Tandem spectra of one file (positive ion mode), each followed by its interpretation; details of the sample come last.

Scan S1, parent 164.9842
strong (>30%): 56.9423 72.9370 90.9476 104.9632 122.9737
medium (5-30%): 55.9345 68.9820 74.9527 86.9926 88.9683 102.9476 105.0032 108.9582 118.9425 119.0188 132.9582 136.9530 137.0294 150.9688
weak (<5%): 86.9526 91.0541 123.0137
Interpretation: Likely inorganic or metal-containing ion. (p = 0.80). It comes off at 6.3 min. Collision energy 60.

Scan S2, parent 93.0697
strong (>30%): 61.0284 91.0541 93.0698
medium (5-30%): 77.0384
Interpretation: Ion formula probably C7H9+. It comes off at 6.3 min. Collision energy 60.

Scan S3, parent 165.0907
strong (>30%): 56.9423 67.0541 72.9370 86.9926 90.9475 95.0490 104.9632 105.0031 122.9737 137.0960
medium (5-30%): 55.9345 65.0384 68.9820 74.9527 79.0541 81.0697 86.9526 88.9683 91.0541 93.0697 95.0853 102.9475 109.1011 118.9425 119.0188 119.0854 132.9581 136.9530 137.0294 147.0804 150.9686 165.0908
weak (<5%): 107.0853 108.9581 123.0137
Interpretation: The ion is C10H13O2+. Some main peaks are unassigned, so the spectrum may be mixed. The spectrum may be mixed. It comes off at 6.5 min. Collision energy 60.

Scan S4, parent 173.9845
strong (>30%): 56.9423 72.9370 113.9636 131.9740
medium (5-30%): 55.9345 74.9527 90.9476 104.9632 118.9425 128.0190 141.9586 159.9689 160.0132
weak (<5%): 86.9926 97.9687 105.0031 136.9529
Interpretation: Likely inorganic or metal-containing ion. (p = 0.80). It comes off at 6.5 min. Collision energy 60.

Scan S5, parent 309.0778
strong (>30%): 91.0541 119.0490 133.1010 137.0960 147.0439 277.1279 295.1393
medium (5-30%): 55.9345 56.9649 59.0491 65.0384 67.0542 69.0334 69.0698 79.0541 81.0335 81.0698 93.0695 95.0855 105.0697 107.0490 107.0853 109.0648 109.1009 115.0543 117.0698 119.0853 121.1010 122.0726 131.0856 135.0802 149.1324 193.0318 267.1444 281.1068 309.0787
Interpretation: Small ions: 137.0960 C9H13O+, 135.0802 C9H11O+, 133.1010 C10H13+, 131.0856 C10H11+, 121.1010 C9H13+, 119.0853 C9H11+, 117.0698 C9H9+, 115.0543 C9H7+, 109.1009 C8H13+, 109.0648 C7H9O+, 107.0853 C8H11+, 107.0490 C7H7O+, 105.0697 C8H9+, 95.0855 C7H11+, 93.0695 C7H9+, 91.0541 C7H7+, 81.0698 C6H9+, 81.0335 C5H5O+, 79.0541 C6H7+, 69.0698 C5H9+, 69.0334 C4H5O+, 67.0542 C5H7+, 65.0384 C5H5+, 59.0491 C3H7O+. Possible markers: 91.0541 (benzyl or tropylium). Ranked ion formulas (unconfirmed): C15H17O5S+ (score 0.31, explains 88%). It comes off at 6.7 min. Collision energy 60.

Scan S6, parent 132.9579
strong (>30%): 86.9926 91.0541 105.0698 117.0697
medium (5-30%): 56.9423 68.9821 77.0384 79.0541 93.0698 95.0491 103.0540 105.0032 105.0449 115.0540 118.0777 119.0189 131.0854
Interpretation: No annotation. The spectrum may be mixed. It comes off at 6.7 min. Collision energy 60.

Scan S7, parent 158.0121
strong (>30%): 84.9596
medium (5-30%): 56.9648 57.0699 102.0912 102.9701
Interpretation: Likely inorganic or metal-containing ion. (p = 0.80). It comes off at 6.8 min. Collision energy 60.

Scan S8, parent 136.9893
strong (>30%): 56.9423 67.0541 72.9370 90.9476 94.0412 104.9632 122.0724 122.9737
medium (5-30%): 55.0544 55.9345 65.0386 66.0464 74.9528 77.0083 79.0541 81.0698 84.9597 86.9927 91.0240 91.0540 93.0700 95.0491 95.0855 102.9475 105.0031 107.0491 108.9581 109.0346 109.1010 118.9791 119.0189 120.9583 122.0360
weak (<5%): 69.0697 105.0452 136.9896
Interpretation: Likely inorganic or metal-containing ion. (p = 0.80) The spectrum may be mixed. It comes off at 7.0 min. Collision energy 60.

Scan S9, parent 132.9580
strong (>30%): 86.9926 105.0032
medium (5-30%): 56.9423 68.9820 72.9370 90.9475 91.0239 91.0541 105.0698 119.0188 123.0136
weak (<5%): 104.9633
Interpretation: No confident match or formula. The spectrum may be mixed. It comes off at 7.1 min. Collision energy 60.

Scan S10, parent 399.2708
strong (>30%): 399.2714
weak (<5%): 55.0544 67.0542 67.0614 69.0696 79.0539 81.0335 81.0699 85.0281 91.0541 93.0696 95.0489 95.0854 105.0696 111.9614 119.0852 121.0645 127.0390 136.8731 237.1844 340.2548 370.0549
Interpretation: Small ions: 127.0390 C6H7O3+, 121.0645 C8H9O+, 119.0852 C9H11+, 105.0696 C8H9+, 95.0854 C7H11+, 95.0489 C6H7O+, 93.0696 C7H9+, 91.0541 C7H7+, 85.0281 C4H5O2+, 81.0699 C6H9+, 81.0335 C5H5O+, 79.0539 C6H7+, 69.0696 C5H9+, 67.0542 C5H7+, 55.0544 C4H7+. Possible markers: 91.0541 (benzyl or tropylium). Ranked ion formulas (unconfirmed): C20H40NaO6+ (score 0.09, explains 74%). It comes off at 7.1 min. Collision energy 60.

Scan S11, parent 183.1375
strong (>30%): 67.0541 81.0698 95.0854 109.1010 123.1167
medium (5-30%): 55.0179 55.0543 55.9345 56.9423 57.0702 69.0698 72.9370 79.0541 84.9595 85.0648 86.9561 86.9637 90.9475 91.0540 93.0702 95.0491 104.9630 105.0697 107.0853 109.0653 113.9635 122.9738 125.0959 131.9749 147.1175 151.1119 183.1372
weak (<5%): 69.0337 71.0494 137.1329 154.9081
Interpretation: A weak lead: FA 10:2 methyl ester, C11H18O2, [M+H]+. (p = 0.50). It comes off at 7.3 min. Collision energy 60.
Fragment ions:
  m/z 55.0179 C3H3O+
  m/z 55.0543 C4H7+
  m/z 57.0702 C4H9+
  m/z 67.0541 C5H7+
  m/z 69.0337 C4H5O+
  m/z 69.0698 C5H9+
  m/z 71.0494 C4H7O+
  m/z 79.0541 C6H7+
  m/z 81.0698 C6H9+
  m/z 85.0648 C5H9O+ loss of C6H10O
  m/z 91.0540 C7H7+ loss of C4H12O2
  m/z 93.0702 C7H9+ loss of C4H10O2
  m/z 95.0491 C6H7O+ loss of C5H12O
  m/z 95.0854 C7H11+ loss of C4H8O2
  m/z 105.0697 C8H9+ loss of C3H10O2
  m/z 107.0853 C8H11+ loss of C3H8O2
  m/z 109.0653 C7H9O+ loss of C4H10O
  m/z 109.1010 C8H13+ loss of C3H6O2
  m/z 123.1167 C9H15+ loss of C2H4O2
  m/z 125.0959 C8H13O+ loss of C3H6O
  m/z 137.1329 C10H17+ loss of CH2O2
  m/z 147.1175 C11H15+ loss of 2 H2O
  m/z 151.1119 C10H15O+ loss of CH4O
  m/z 183.1372 precursor

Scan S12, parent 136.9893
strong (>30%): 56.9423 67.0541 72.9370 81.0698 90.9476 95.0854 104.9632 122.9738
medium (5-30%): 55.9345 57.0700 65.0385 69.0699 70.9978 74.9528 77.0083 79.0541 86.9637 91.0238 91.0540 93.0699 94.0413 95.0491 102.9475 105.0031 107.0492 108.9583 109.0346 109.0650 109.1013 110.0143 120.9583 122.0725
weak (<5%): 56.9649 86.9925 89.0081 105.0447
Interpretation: Likely iron adduct ion: FeC2H9O3+. (p = 0.97) The spectrum may be mixed. It comes off at 7.5 min. Collision energy 60.

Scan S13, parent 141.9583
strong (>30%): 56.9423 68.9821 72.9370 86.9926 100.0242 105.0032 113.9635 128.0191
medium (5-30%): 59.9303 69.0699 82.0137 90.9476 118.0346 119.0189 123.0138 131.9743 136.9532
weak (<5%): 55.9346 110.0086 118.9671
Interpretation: Losses from the precursor: CO to 113.9635. The spectrum may be mixed. It comes off at 7.8 min. Collision energy 60.

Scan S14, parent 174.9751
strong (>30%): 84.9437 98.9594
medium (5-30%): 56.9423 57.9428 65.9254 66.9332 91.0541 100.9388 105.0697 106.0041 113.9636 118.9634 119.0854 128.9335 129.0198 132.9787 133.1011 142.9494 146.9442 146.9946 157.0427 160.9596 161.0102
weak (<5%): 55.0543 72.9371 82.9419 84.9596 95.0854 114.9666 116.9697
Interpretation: Likely inorganic or metal-containing ion. (p = 0.80). It comes off at 8.0 min. Collision energy 60.

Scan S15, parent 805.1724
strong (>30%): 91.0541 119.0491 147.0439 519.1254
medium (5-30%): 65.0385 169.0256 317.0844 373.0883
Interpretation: Small ions: 91.0541 C7H7+, 65.0385 C5H5+. Possible markers: 91.0541 (benzyl or tropylium). It comes off at 8.1 min. Collision energy 60.

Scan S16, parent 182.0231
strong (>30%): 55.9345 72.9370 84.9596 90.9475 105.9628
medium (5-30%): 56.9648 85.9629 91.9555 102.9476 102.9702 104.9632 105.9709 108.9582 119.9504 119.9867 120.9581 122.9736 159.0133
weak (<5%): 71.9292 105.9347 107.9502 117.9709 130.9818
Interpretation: Likely inorganic or metal-containing ion. (p = 0.80) The spectrum may be mixed. It comes off at 8.1 min. Collision energy 60.

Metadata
MS platform: Thermo Q Exactive Orbitrap
Study design: Holm oak seedlings from two populations were either kept well watered and uninoculated or exposed to combined stress (Phytophthora cinnamomi inoculation plus withheld water). Leaf metabolomes were compared on day 12 to find pathways tied to pathogen and drought response.
Method: positive mode
Run type: pooled QC
Sample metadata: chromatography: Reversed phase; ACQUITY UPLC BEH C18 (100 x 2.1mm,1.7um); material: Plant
Study: Untargeted metabolomics of Quercus ilex seedlings under drought and Phytophthora cinnamomi inoculation stresses
Repository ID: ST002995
